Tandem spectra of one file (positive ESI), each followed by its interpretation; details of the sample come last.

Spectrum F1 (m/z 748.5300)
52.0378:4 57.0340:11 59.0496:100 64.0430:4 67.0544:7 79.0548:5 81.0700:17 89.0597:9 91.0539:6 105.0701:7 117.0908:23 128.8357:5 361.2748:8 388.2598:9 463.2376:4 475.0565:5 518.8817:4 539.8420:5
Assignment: Fragments with one fitting formula: 117.0908 C6H13O2+, 105.0701 C8H9+, 91.0539 C7H7+, 89.0597 C4H9O2+, 81.0700 C6H9+, 67.0544 C5H7+, 59.0496 C3H7O+, 57.0340 C3H5O+. Candidate ion formulas, none certain: C50H70NO4+ (score 0.32, explains 73%). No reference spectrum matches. It comes off at 536 s.

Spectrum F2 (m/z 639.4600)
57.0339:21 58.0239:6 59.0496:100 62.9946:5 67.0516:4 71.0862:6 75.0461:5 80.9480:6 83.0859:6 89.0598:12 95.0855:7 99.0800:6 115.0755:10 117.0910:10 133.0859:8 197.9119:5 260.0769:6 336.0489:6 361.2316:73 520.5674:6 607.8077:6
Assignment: Fragments with one fitting formula: 133.0859 C6H13O3+, 117.0910 C6H13O2+, 115.0755 C6H11O2+, 95.0855 C7H11+, 89.0598 C4H9O2+, 83.0859 C6H11+, 59.0496 C3H7O+, 57.0339 C3H5O+. Formula: undetermined. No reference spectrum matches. It comes off at 536 s.

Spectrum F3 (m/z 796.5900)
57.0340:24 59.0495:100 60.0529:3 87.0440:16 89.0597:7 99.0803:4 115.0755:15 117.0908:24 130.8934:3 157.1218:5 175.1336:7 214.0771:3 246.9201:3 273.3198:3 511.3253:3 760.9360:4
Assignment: Fragments with one fitting formula: 117.0908 C6H13O2+, 115.0755 C6H11O2+, 89.0597 C4H9O2+, 87.0440 C4H7O2+, 59.0495 C3H7O+, 57.0340 C3H5O+. Formula: undetermined. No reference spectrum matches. It comes off at 546 s.

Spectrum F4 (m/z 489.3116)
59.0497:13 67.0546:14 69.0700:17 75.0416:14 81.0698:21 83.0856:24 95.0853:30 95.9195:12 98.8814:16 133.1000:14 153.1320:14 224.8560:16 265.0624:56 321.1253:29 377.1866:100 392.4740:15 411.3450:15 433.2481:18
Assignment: Ion C29H46O4P+, likely [M+H]+ of C29H45O4P; structure open. Likely class: Organic phosphoric acids and derivatives. This scan alone may not settle the call. Confidence 0.87. It comes off at 553 s.
Candidates for C29H45O4P [M+H]+, with the chance of each: bis(2,4-ditert-butylphenyl) methyl phosphate, COP(=O)(Oc1ccc(C(C)(C)C)cc1C(C)(C)C)Oc1ccc(C(C)(C)C)cc1C(C)(C)C (0.30); Cc1cc(C(C)(C)C)c(OP(=O)(O)Oc2ccc(C(C)(C)C)cc2C(C)(C)C)c(C(C)(C)C)c1 (in silico) (0.07); other (0.63)
Annotated peaks: 59.0497 C3H7O+; 67.0546 C5H7+; 69.0700 C5H9+; 81.0698 C6H9+; 83.0856 C6H11+; 95.0853 C7H11+; 265.0624 C13H14O4P+; 321.1253 C17H22O4P+; 377.1866 C21H30O4P+

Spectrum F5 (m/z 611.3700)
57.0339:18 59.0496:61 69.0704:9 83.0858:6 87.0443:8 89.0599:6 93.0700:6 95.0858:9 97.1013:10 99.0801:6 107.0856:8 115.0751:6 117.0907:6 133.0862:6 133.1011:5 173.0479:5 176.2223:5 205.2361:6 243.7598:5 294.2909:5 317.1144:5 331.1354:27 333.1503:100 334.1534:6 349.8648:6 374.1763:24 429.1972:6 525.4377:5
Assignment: Fragments with one fitting formula: 133.1011 C10H13+, 133.0862 C6H13O3+, 117.0907 C6H13O2+, 115.0751 C6H11O2+, 107.0856 C8H11+, 99.0801 C6H11O+, 97.1013 C7H13+, 95.0858 C7H11+, 93.0700 C7H9+, 89.0599 C4H9O2+, 87.0443 C4H7O2+, 83.0858 C6H11+, 69.0704 C5H9+, 59.0496 C3H7O+, 57.0339 C3H5O+. Formula: undetermined. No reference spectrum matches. It comes off at 553 s.

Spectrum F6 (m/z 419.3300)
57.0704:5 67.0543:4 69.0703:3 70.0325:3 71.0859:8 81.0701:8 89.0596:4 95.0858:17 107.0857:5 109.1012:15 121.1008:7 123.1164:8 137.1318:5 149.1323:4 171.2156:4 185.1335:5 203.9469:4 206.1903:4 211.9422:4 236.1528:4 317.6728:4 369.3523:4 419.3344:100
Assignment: Candidate ion formulas, none certain: C30H43O+ (score 0.59, explains 58%). Under C30H43O+: peaks explained: 149.1323 C11H17+, 137.1318 C10H17+, 123.1164 C9H15+, 121.1008 C9H13+, 109.1012 C8H13+, 107.0857 C8H11+, 95.0858 C7H11+, 81.0701 C6H9+, 71.0859 C5H11+, 69.0703 C5H9+, 67.0543 C5H7+, 57.0704 C4H9+. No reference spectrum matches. It comes off at 556 s.

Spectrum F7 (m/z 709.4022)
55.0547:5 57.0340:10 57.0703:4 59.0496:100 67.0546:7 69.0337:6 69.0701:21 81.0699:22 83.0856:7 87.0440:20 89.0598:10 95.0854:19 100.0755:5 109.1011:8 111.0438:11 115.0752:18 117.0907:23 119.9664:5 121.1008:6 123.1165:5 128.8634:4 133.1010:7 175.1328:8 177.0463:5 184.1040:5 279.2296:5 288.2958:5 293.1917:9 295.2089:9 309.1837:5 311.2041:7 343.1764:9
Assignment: Fragments with one fitting formula: 133.1010 C10H13+, 123.1165 C9H15+, 121.1008 C9H13+, 117.0907 C6H13O2+, 115.0752 C6H11O2+, 111.0438 C6H7O2+, 109.1011 C8H13+, 100.0755 C5H10NO+, 95.0854 C7H11+, 89.0598 C4H9O2+, 87.0440 C4H7O2+, 83.0856 C6H11+, 81.0699 C6H9+, 69.0701 C5H9+, 69.0337 C4H5O+, 67.0546 C5H7+, 59.0496 C3H7O+, 57.0340 C3H5O+. Formula: undetermined. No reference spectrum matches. It comes off at 567 s.

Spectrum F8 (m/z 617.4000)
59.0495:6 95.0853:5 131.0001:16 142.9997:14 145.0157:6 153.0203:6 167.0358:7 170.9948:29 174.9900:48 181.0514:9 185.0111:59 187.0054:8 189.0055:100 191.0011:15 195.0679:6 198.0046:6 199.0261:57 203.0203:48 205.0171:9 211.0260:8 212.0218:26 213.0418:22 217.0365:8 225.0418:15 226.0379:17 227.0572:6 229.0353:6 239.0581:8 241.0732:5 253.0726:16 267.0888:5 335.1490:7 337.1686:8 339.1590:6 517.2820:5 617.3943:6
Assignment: Fragments with one fitting formula: 95.0853 C7H11+, 59.0495 C3H7O+. Formula: undetermined. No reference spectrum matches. It comes off at 579 s.

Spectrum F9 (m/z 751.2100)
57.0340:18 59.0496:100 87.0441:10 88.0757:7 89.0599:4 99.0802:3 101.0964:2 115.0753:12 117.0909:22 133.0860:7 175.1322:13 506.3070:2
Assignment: Fragments with one fitting formula: 133.0860 C6H13O3+, 117.0909 C6H13O2+, 115.0753 C6H11O2+, 88.0757 C4H10NO+, 87.0441 C4H7O2+, 59.0496 C3H7O+, 57.0340 C3H5O+. Formula: undetermined. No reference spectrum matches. It comes off at 583 s.

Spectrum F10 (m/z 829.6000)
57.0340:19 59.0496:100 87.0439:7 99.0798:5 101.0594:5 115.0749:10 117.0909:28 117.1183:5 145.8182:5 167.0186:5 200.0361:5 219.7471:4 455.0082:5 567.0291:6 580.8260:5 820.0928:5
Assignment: Fragments with one fitting formula: 117.0909 C6H13O2+, 87.0439 C4H7O2+, 59.0496 C3H7O+, 57.0340 C3H5O+. Formula: undetermined. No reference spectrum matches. It comes off at 588 s.

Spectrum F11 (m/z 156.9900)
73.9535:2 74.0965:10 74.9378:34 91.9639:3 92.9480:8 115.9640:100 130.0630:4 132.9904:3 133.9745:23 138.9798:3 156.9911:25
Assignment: Likely inorganic or metal-containing ion. Confidence 0.80. It comes off at 619 s.

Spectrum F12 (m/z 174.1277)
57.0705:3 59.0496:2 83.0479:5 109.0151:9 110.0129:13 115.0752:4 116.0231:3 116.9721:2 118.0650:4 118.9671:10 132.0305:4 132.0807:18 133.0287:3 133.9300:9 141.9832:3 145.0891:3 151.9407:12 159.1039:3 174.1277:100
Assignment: Tentatively 2,2,4-Trimethyl-1,2-dihydroquinoline, CC1=CC(C)(C)Nc2ccccc21 (C12H15N, [M+H]+). It comes off at 632 s.

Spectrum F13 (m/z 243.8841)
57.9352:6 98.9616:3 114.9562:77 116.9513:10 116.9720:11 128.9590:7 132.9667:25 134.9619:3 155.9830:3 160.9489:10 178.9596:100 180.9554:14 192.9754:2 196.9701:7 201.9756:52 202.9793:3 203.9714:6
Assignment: Likely inorganic or metal-containing ion. Confidence 0.80. It comes off at 633 s.

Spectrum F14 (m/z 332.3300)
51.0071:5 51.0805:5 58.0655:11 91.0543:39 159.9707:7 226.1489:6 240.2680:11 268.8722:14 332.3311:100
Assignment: [M]+ of C23H42N; probably Benzyl-dimethyl-tetradecylammonium, CCCCCCCCCCCCCC[N+](C)(C)Cc1ccccc1 or a near isomer. Likely class: Benzene and substituted derivatives. Confidence 0.84. It comes off at 672 s.
Candidates for C23H42N [M]+, with the chance of each: Benzyl-dimethyl-tetradecylammonium, CCCCCCCCCCCCCC[N+](C)(C)Cc1ccccc1 (0.84); other (0.16)
Annotated peaks: 58.0655 C3H8N+; 91.0543 C7H7+; 240.2680 C16H34N+ loss of C7H8; 332.3311 precursor

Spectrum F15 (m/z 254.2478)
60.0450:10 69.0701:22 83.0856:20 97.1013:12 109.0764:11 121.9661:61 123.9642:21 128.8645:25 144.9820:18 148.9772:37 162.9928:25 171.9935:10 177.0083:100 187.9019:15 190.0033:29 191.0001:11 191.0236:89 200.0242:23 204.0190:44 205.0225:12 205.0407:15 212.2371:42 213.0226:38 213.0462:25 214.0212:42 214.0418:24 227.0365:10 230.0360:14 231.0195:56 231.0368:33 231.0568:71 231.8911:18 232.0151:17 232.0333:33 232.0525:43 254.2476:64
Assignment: Composition C16H32NO+; not identified further. This scan alone may not settle the call. Much of the strong signal is not assigned to this ion. It comes off at 707 s.

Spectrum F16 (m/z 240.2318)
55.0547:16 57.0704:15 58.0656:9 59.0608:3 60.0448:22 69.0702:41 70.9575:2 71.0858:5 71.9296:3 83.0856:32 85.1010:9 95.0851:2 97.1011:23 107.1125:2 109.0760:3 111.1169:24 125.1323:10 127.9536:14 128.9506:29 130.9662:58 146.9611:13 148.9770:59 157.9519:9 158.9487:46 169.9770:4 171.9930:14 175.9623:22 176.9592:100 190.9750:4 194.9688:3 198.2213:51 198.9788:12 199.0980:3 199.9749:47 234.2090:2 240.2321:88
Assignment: Best ion formula, uncertain: C15H30NO+. Much of the strong signal is not assigned to this ion. It comes off at 710 s.

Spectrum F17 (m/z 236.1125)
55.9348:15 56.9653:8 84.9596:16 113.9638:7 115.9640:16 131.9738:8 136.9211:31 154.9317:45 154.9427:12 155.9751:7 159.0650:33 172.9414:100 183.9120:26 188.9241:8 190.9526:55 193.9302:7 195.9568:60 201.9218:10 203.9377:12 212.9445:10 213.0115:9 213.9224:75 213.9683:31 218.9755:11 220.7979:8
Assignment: Likely inorganic or metal-containing ion. Confidence 0.80. It comes off at 739 s.

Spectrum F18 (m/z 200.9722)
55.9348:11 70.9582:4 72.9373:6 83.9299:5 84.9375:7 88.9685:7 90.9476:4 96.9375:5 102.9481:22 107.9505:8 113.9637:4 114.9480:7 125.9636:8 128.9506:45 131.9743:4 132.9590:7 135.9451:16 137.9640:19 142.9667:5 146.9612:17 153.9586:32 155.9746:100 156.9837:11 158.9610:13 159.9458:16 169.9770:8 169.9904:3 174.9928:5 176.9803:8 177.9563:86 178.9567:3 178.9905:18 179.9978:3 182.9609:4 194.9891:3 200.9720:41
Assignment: Likely inorganic or metal-containing ion. Confidence 0.80. It comes off at 750 s.

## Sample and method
Organism or sample type: Mus musculus
MS platform: Q Exactive
Material: serum
Health: healthy
Treatment: control (no sleep deprivation)
Strain: C57BL/6N
Method: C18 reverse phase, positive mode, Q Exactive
Extract: methanol-water (4:1)
Project: ONR Primary - plasma
Keywords: sleep, GNPS, plasma, metabolomics
